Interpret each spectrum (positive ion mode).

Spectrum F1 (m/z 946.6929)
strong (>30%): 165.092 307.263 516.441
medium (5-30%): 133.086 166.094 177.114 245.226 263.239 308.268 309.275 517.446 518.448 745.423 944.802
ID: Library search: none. Formula: undetermined. Low-mass fragments fit 165.092 C10H13O2+. Retention 10.5 min.

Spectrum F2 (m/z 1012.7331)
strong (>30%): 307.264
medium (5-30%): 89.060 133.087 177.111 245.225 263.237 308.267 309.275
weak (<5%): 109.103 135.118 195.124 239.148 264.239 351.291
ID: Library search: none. Formula: undetermined. Low-mass fragments fit 89.060 C4H9O2+. Retention 10.5 min.

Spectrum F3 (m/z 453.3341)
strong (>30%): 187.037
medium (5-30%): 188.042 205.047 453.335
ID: Tentative composition C28H46NaO3+. Estimated probability 0.58. Retention 10.4 min.
Annotated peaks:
m/z 187.037 C9H8NaO3+
m/z 453.335 C28H46NaO3+ (precursor)
Candidates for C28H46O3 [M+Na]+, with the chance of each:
Cc1c(O)cc2c(c1C=O)OC(C)(CCCC(C)CCCC(C)CCCC(C)C)CC2 (0.11)
Cc1cc(O)c(C=O)c2c1OC(C)(CCCC(C)CCCC(C)CCCC(C)C)CC2 (0.10)
CC(=O)c1c(O)ccc2c1OC(C)(CCCC(C)CCCC(C)CCCC(C)C)CC2 (0.06)
CC(=O)c1cc2c(cc1O)OC(C)(CCCC(C)CCCC(C)CCCC(C)C)CC2 (0.04)
something else (0.69)

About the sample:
Acquired on: maXis
This injection: run type: blank; method: C18 RP-UHPLC, positive mode, maXis Impact
Title: GFOP - Food - Plate8 normalLQ
MassIVE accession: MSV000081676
